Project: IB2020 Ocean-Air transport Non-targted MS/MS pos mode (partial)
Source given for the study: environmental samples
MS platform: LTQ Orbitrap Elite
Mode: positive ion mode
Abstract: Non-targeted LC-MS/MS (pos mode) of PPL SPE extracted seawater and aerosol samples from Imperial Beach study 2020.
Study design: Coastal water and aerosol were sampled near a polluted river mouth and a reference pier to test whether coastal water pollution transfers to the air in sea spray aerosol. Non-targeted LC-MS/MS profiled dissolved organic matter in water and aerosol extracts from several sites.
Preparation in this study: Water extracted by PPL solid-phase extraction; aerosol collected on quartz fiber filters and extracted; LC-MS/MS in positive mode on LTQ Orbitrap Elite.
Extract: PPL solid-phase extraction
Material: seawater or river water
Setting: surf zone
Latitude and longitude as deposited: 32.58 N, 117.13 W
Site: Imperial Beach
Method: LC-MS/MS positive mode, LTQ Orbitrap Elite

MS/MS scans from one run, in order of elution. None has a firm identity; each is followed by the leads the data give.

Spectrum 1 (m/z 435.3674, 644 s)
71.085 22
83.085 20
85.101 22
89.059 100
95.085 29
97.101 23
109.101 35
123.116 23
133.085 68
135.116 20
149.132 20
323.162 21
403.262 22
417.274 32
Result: C24H51O6+; most likely C24H50O6 as [M+H]+. No structure assigned.
Candidates for C24H50O6 [M+H]+, with the chance of each: CCCCCCCCCCCCCCOCCOCCOCCOCCOCCO 38%; CCCCCCCCCCOCCOCCOCCOCCOCCOCCCC 3%; none of these 59%

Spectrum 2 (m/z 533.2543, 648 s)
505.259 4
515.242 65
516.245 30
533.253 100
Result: Tentative composition C33H33N4O3+.

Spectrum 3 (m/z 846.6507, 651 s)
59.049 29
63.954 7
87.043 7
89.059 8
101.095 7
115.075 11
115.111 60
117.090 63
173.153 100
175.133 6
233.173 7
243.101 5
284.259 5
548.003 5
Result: C43H92NO14+; most likely C43H88O14 as [M+NH4]+. No structure assigned. Likely class: Organooxygen compounds.
Candidates for C43H88O14 [M+NH4]+, with the chance of each: CCCCOCC(C)OCC(C)OCC(C)OCC(C)OCC(C)OCC(C)OCC(C)OCC(C)OCC(C)OCC(C)OCC(C)OCC(C)OCC(C)O (in silico) 17%; CCCCOC(C)COC(C)COC(C)COC(C)COC(C)COC(C)COC(C)COC(C)COC(C)COC(C)COC(C)COC(C)COC(C)CO 9%; none of these 74%

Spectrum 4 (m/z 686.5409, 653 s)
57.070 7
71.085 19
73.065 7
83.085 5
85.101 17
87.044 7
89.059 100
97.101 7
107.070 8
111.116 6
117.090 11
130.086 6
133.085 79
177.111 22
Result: Tentatively CCCCCCCCCCCCCCCOCCOCCOCCOCCOCCOCCOCCOCCOCCOCCO or a related isomer (C35H72O11, [M+NH4]+). Likely class: Organooxygen compounds.
Candidates for C35H72O11 [M+NH4]+, with the chance of each: CCCCCCCCCCCCCCCOCCOCCOCCOCCOCCOCCOCCOCCOCCOCCO 40%; none of these 60%

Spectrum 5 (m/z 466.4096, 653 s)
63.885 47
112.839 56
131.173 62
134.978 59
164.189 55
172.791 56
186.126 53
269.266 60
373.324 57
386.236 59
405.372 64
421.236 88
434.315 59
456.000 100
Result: Composition C25H56NO6+; not identified further. This scan alone may not settle the call.

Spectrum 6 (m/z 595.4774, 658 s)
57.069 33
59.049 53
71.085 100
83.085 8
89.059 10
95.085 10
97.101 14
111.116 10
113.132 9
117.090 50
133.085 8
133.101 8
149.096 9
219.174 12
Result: C32H67O9+; most likely C32H66O9 as [M+H]+. No structure assigned. Likely class: Organooxygen compounds. This scan alone may not settle the call.

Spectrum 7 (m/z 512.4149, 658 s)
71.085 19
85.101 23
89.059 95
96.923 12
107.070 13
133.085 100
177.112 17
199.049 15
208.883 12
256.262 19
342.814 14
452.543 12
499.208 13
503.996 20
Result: C26H58NO8+; most likely C26H54O8 as [M+NH4]+. No structure assigned.
Candidates for C26H54O8 [M+NH4]+, with the chance of each: Dodecylheptaglycol, CCCCCCCCCCCCOCCOCCOCCOCCOCCOCCOCCO 34%; none of these 66%

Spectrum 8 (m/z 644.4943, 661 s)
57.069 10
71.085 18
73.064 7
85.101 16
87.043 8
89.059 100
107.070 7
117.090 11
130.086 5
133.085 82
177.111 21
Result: Tentatively CCCCCCCCCCCCOCCOCCOCCOCCOCCOCCOCCOCCOCCOCCO or a related isomer (C32H66O11, [M+NH4]+). Likely class: Organooxygen compounds.
Candidates for C32H66O11 [M+NH4]+, with the chance of each: CCCCCCCCCCCCOCCOCCOCCOCCOCCOCCOCCOCCOCCOCCO 53%; none of these 47%

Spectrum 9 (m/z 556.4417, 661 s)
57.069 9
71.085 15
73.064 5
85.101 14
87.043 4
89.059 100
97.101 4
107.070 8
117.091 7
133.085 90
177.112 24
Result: Tentatively Octaethylene glycol monododecyl ether, CCCCCCCCCCCCOCCOCCOCCOCCOCCOCCOCCOCCO or a related isomer (C28H58O9, [M+NH4]+). Likely class: Organooxygen compounds.
Candidates for C28H58O9 [M+NH4]+, with the chance of each: Octaethylene glycol monododecyl ether, CCCCCCCCCCCCOCCOCCOCCOCCOCCOCCOCCOCCO 57%; none of these 43%

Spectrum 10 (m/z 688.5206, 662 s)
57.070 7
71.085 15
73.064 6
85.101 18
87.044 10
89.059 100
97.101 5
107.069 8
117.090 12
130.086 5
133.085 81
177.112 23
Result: Tentatively CCCCCCCCCCCCOCCOCCOCCOCCOCCOCCOCCOCCOCCOCCOCCO or a related isomer (C34H70O12, [M+NH4]+). Likely class: Organooxygen compounds.
Candidates for C34H70O12 [M+NH4]+, with the chance of each: CCCCCCCCCCCCOCCOCCOCCOCCOCCOCCOCCOCCOCCOCCOCCO 56%; none of these 44%

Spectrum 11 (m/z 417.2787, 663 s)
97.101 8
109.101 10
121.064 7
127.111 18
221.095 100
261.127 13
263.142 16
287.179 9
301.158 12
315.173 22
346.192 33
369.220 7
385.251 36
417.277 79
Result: Candidate ion formulas, none certain: C29H37O2+ (score 0.82, explains 91%). Mass differences fit CH4O to 385.251. Small ions: 127.111 C8H15O+, 121.064 C8H9O+, 109.101 C8H13+, 97.101 C7H13+.

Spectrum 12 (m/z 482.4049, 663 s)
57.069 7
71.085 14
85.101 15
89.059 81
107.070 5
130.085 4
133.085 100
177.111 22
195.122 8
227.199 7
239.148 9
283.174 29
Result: C25H56NO7+; most likely C25H52O7 as [M+NH4]+. No structure assigned. Likely class: Organooxygen compounds.
Candidates for C25H52O7 [M+NH4]+, with the chance of each: CCCCCCCCCCCCCOCCOCCOCCOCCOCCOCCO 27%; CCCCCCCCCCCC(C)OCCOCCOCCOCCOCCOCCO (in silico) 8%; none of these 65%

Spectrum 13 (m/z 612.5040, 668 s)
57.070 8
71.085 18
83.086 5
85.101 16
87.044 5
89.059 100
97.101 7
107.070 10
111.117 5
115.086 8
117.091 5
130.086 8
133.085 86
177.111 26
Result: Tentatively CCCCCCCCCCCCCCCCOCCOCCOCCOCCOCCOCCOCCOCCO or a related isomer (C32H66O9, [M+NH4]+). Likely class: Organooxygen compounds.
Candidates for C32H66O9 [M+NH4]+, with the chance of each: CCCCCCCCCCCCCCCCOCCOCCOCCOCCOCCOCCOCCOCCO 69%; none of these 31%

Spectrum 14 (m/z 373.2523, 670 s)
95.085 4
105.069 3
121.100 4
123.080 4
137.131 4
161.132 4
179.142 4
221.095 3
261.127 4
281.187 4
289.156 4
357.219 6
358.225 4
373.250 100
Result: Composition C27H33O+; not identified further. This scan alone may not settle the call.

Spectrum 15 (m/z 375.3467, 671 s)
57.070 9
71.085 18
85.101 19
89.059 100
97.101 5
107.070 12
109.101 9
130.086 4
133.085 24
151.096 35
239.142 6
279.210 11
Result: Tentatively 2-[2-(2-hexadecoxyethoxy)ethoxy]ethanol, CCCCCCCCCCCCCCCCOCCOCCOCCO or a related isomer (C22H46O4, [M+H]+). Likely class: Organooxygen compounds.
Candidates for C22H46O4 [M+H]+, with the chance of each: 2-[2-(2-hexadecoxyethoxy)ethoxy]ethanol, CCCCCCCCCCCCCCCCOCCOCCOCCO 67%; none of these 33%
